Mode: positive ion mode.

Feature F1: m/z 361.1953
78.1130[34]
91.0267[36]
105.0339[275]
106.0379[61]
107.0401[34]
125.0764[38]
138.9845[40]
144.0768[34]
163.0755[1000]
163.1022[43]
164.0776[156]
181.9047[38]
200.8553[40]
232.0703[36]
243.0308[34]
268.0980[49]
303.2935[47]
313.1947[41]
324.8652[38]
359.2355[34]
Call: Best ion formula, uncertain: C16H29N2O7+. Another ion of the same compound would help confirm this. Confidence 0.71. RT 1.2 min.
Annotated peaks: 105.0339 C7H5O+ | 163.0755 C10H11O2+ (loss of C6H18N2O5)

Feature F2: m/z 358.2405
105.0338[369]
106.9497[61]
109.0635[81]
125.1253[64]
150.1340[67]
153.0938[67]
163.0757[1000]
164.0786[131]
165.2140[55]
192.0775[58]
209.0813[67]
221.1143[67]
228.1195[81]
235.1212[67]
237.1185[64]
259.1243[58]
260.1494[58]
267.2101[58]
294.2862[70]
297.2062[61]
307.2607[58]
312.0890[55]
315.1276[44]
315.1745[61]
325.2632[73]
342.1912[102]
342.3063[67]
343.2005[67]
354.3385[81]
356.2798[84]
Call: Best ion formula, uncertain: C22H32NO3+. Confidence 0.66. RT 4.8 min.
Annotated peaks: 105.0338 C7H5O+ | 109.0635 C7H9O+ | 163.0757 C10H11O2+ (loss of C12H21NO) | 221.1143 C13H17O3+ (loss of C9H15N) | 267.2101 C20H27+ (loss of C2H5NO3)

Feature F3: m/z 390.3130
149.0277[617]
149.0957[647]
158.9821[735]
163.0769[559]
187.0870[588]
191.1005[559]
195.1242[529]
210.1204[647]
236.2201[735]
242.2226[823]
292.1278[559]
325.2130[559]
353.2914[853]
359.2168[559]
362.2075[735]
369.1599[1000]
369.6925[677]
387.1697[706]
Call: Best ion formula, uncertain: C23H45KNO+. Another ion of the same compound would help confirm this. RT 6.4 min.

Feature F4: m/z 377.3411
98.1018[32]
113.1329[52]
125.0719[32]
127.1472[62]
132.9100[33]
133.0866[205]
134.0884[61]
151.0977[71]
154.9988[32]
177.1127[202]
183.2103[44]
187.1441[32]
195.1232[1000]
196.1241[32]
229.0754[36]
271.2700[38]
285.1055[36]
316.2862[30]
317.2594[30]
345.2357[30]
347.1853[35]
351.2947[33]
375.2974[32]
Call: Best ion formula, uncertain: C23H46NaO2+. Another ion of the same compound would help confirm this. Some main peaks are unassigned, so the spectrum may be mixed. RT 6.8 min.

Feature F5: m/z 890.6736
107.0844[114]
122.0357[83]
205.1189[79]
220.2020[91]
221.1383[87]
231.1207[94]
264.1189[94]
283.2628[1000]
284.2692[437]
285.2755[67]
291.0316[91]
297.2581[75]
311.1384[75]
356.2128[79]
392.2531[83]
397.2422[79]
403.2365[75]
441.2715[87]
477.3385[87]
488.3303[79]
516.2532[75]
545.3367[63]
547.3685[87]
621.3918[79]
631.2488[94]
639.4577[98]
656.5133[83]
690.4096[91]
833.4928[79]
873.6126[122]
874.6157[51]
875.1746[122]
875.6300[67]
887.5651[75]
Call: Best ion formula, uncertain: C49H97NO10P+. RT 7.5 min.
Annotated peaks: 107.0844 C8H11+ | 205.1189 C13H17O2+ | 231.1207 C11H19O5+ | 283.2628 C18H35O2+ | 297.2581 C22H33+ | 545.3367 C25H54O10P+ | 639.4577 C33H68O9P+

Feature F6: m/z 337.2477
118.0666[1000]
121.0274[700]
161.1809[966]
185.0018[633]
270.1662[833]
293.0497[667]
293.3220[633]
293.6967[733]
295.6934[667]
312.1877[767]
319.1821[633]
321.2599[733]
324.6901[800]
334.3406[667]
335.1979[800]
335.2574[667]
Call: Best ion formula, uncertain: C22H34NaO+. Another ion of the same compound would help confirm this. RT 7.5 min.

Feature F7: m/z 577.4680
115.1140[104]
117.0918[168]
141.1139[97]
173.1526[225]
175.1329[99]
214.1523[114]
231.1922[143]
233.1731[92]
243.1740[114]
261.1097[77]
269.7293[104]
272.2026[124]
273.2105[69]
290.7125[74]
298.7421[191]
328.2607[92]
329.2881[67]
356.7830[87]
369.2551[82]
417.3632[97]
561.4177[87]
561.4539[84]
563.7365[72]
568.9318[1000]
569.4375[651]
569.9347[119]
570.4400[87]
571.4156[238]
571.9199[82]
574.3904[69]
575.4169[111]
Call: Best ion formula, uncertain: C32H65O8+. RT 8.7 min.

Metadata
Sample origin: Homo sapiens
Mass spectrometer: maXis
Preparation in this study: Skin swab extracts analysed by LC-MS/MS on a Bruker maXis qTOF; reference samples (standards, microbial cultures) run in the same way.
Material: skin swab
Project: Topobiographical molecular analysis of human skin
